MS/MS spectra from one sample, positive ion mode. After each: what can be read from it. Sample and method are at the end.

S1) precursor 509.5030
> 509.5014 61 C32H65N2O2+ precursor
> 507.3204 43
> 310.3105 85
> 300.3073 112
> 299.3013 275 C18H39N2O+
> 283.2798 198
> 282.2776 999 C18H36NO+
> 281.2958 199
> 272.2719 109
> 271.2737 198
> 256.2545 86
> 255.2493 226
> 254.2465 918 C16H32NO+
> 253.2589 182
> 226.2142 145 C14H28NO+
> 218.9187 57
> 184.8866 89
> 90.9746 55
Annotation: Tentatively N-[2-(tetradecanoylamino)ethyl]hexadecanamide, CCCCCCCCCCCCCCCC(=O)NCCNC(=O)CCCCCCCCCCCCC or a related isomer (C32H64N2O2, [M+H]+). This scan alone may not settle the call. Observed at 629 s.
Ranked candidates for C32H64N2O2 [M+H]+: N-[2-(tetradecanoylamino)ethyl]hexadecanamide, CCCCCCCCCCCCCCCC(=O)NCCNC(=O)CCCCCCCCCCCCC (0.67) | other (0.33)

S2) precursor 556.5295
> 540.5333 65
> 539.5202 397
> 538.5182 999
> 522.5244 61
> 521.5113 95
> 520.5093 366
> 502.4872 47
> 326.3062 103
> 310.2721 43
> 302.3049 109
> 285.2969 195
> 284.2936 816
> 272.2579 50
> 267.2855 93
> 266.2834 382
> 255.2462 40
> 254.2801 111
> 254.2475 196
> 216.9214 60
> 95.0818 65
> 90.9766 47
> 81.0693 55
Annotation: Ion formula C34H70NO4+; adduct and structure open. This scan alone may not settle the call. Observed at 608 s.

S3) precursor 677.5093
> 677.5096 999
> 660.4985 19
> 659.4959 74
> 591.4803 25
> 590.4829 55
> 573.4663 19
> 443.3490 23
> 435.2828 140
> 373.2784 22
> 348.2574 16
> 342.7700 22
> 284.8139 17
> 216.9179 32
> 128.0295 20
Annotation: Neutral losses: H2O to 659.4959. Candidate ion formulas, none certain: C39H69N2O7+ (74% of fragment height). Observed at 601 s.

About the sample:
Organism: Homo sapiens
Instrument: maXis
Study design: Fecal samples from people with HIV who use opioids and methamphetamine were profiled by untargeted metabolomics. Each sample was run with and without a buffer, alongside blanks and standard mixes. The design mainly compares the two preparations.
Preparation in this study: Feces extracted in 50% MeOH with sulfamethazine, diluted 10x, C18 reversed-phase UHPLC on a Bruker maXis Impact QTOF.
Sample: clinical group: HIV infection with opioid and methamphetamine addiction; extract: 50% methanol; method: C18 RP-UHPLC, Bruker maXis Impact; material: feces; treatment: no buffer
Title: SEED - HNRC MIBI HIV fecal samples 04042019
Keywords: CMI, SEED, HIV, fecal, Human
Repository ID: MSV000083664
